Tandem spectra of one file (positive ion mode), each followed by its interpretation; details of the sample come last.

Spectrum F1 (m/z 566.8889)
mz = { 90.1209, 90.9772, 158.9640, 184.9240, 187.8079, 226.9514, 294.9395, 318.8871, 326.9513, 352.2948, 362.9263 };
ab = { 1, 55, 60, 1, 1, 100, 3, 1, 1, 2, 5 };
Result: Likely inorganic or metal-containing ion. Estimated probability 0.80. Eluted at 9.4 min.

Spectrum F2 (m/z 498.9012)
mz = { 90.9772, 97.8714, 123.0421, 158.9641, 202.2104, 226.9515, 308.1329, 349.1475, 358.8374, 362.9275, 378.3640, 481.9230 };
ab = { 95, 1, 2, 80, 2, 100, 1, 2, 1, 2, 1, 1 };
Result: Likely salt cluster ion: C7H3O10F6Na6+. Estimated probability 0.96. Eluted at 9.3 min.

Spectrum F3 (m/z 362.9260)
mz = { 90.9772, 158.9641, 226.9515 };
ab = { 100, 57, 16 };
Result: Likely salt cluster ion: C5H5O10Na6+. Estimated probability 0.94. Eluted at 9.6 min.

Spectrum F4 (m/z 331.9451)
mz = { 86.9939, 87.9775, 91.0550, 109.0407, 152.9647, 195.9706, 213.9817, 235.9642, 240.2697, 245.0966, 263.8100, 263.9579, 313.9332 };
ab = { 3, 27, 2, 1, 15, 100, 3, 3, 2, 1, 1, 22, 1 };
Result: Likely inorganic or metal-containing ion. Estimated probability 0.80. Eluted at 9.8 min.

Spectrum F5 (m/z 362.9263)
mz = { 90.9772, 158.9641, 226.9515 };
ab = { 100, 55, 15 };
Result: Likely salt cluster ion: C5H5O10Na6+. Estimated probability 0.94. Eluted at 9.5 min.

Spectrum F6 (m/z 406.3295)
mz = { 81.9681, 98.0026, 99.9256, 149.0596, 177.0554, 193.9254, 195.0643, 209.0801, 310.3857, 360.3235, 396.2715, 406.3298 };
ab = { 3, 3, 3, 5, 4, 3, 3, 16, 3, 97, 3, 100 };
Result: Ion formula probably C23H45NNaO3+. This scan alone may not settle the call. Estimated probability 0.83. Eluted at 9.5 min.
Peaks:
- 360.3235 = C22H43NNaO+ loss of CH2O2
- 406.3298 = C23H45NNaO3+ precursor
Ranked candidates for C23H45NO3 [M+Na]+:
- Serinolamide A, CCCCCCCCCCCCCC=CCCC(=O)N(C)C(CO)COC: 0.15
- 11-(dodecanoylamino)undecanoic acid, CCCCCCCCCCCC(=O)NCCCCCCCCCCC(=O)O: 0.03
- other: 0.82

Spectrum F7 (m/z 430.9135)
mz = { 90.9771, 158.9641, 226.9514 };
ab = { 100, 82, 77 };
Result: Likely salt cluster ion: C6H6O12Na7+. Estimated probability 0.84. Eluted at 9.9 min.

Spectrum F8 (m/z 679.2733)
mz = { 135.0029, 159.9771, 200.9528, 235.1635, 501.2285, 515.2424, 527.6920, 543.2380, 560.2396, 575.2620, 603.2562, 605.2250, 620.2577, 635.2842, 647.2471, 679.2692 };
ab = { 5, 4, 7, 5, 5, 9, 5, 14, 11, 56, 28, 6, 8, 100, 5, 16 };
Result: Ion formula probably C36H40N4NaO8+. Estimated probability 0.50. Eluted at 9.6 min.
Peaks:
- 635.2842 = C35H40N4NaO6+ loss of CO2
- 647.2471 = C35H36N4NaO7+ loss of CH4O
- 679.2692 = C36H40N4NaO8+ precursor
Ranked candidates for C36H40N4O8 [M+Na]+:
- Cc1c2[nH]c(c1CCC(=O)O)C=c1[nH]c(c(CCC(=O)O)c1C)=Cc1[nH]c(c(CCC(=O)O)c1C)C=c1[nH]c(c(CCC(=O)O)c1C)=C2: 0.08
- CCc1c(C)c2cc3[nH]c(cc4nc(c(CC(=O)OC)c5nc(cc1[nH]2)C(C)=C5C(=O)OC)C(CCC(=O)OC)C4C)c(C)c3C(=O)O: 0.04
- other: 0.88

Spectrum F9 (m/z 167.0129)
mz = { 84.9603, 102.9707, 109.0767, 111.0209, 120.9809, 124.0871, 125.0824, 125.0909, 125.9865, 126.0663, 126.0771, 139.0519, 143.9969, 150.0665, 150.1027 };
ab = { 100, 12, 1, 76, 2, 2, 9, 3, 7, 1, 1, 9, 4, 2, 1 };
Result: Likely calcium adduct ion: CaC5H7N2O2+. Estimated probability 0.57. Eluted at 9.0 min.

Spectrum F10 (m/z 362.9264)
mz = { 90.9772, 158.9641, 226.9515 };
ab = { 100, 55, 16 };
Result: Likely salt cluster ion: C5H5O10Na6+. Estimated probability 0.94. Eluted at 9.4 min.

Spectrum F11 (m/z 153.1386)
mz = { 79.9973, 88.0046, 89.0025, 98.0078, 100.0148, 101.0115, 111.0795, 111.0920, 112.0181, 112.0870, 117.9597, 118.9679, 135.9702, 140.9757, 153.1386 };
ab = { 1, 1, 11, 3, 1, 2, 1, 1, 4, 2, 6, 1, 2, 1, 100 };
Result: Low-mass fragments fit 111.0920 C6H11N2+. Eluted at 9.0 min.

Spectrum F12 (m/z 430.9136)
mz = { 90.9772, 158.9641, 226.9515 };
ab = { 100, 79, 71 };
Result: Likely salt cluster ion: C6H6O12Na7+. Estimated probability 0.84. Eluted at 9.4 min.

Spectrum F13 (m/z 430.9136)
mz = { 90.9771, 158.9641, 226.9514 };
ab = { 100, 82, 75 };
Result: Likely salt cluster ion: C6H6O12Na7+. Estimated probability 0.84. Eluted at 9.7 min.

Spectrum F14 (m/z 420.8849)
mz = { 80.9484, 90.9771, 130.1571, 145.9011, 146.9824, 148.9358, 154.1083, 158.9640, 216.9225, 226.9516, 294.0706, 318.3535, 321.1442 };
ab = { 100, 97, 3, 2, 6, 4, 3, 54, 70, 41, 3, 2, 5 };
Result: Likely inorganic or metal-containing ion. Estimated probability 0.80. Eluted at 9.8 min.

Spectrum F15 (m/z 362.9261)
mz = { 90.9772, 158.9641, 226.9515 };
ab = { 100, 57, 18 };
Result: Likely inorganic or metal-containing ion. Estimated probability 0.80. Eluted at 9.7 min.

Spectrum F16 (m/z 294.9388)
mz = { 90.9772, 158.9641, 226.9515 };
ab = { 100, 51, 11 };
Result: Likely inorganic or metal-containing ion. Estimated probability 0.80. Eluted at 9.5 min.

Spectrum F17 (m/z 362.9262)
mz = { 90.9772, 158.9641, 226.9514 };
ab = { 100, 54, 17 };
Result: Likely salt cluster ion: C5H5O10Na6+. Estimated probability 0.94. Eluted at 9.2 min.

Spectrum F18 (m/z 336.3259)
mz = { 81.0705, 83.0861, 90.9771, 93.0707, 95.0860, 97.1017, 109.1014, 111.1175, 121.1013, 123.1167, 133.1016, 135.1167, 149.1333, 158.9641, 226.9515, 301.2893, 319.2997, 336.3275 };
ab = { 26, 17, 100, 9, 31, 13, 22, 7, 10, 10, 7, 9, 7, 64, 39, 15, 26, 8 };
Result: The ion is C22H42NO+. Much of the strong signal is not assigned to this ion. Eluted at 9.8 min.

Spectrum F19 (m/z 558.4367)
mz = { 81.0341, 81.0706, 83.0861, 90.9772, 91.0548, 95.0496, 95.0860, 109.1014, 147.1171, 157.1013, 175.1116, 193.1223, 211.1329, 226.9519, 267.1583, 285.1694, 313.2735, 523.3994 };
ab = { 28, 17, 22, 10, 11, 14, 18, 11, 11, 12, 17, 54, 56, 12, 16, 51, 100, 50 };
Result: Ion formula probably C31H60NO7+. Eluted at 9.7 min.
Peaks:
- 81.0341 = C5H5O+
- 81.0706 = C6H9+
- 83.0861 = C6H11+
- 91.0548 = C7H7+
- 95.0496 = C6H7O+
- 95.0860 = C7H11+
- 109.1014 = C8H13+
- 147.1171 = C11H15+
- 157.1013 = C12H13+
- 175.1116 = C12H15O+
- 193.1223 = C12H17O2+
- 211.1329 = C12H19O3+
- 285.1694 = C15H25O5+
- 313.2735 = C19H37O3+
- 523.3994 = C31H55O6+ loss of H2O + NH3

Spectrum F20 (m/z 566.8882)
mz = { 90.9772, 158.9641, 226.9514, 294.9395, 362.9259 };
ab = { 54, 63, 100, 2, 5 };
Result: Likely inorganic or metal-containing ion. Estimated probability 0.80. Eluted at 9.9 min.

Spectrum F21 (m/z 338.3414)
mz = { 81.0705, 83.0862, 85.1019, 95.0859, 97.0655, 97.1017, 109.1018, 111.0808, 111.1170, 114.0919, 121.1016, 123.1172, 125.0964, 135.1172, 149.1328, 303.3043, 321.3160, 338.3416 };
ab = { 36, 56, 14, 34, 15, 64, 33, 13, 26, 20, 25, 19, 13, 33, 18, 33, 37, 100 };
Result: C22H44NO+; most likely C22H43NO as [M+H]+. No structure assigned. Likely class: Fatty Acyls. Estimated probability 0.96. Eluted at 9.7 min.
Peaks:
- 81.0705 = C6H9+
- 83.0862 = C6H11+
- 85.1019 = C6H13+
- 95.0859 = C7H11+
- 97.0655 = C6H9O+
- 97.1017 = C7H13+
- 109.1018 = C8H13+
- 111.0808 = C7H11O+
- 111.1170 = C8H15+
- 114.0919 = C6H12NO+
- 121.1016 = C9H13+
- 123.1172 = C9H15+
- 125.0964 = C8H13O+
- 135.1172 = C10H15+
- 149.1328 = C11H17+
- 321.3160 = C22H41O+ loss of NH3
- 338.3416 = C22H44NO+ precursor

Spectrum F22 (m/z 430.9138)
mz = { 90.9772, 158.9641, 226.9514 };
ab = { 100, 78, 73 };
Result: Likely salt cluster ion: C6H6O12Na7+. Estimated probability 0.84. Eluted at 9.6 min.

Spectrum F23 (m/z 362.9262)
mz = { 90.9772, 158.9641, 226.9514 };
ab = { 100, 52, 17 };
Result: Likely salt cluster ion: C5H5O10Na6+. Estimated probability 0.94. Eluted at 9.3 min.

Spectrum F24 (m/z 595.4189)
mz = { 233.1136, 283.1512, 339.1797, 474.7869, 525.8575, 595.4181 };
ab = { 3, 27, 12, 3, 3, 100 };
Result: The ion is C32H60NaO8+. This scan alone may not settle the call. Eluted at 9.9 min.

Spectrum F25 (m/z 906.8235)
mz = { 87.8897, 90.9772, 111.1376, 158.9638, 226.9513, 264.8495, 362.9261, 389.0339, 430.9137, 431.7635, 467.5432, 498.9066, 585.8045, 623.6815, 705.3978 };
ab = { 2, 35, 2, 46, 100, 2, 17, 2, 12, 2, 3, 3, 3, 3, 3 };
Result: Likely salt cluster ion: C13H13O26Na14+. This scan alone may not settle the call. Estimated probability 0.87. Eluted at 9.9 min.

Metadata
Source: Stachytarpheta cayennensis
Mass spectrometer: Q Exactive
Method: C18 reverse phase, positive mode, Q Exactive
Latitude and longitude as deposited: 21.63 N, 158.04 W
Material: plant
Extract: methanol-water (4:1)
Project: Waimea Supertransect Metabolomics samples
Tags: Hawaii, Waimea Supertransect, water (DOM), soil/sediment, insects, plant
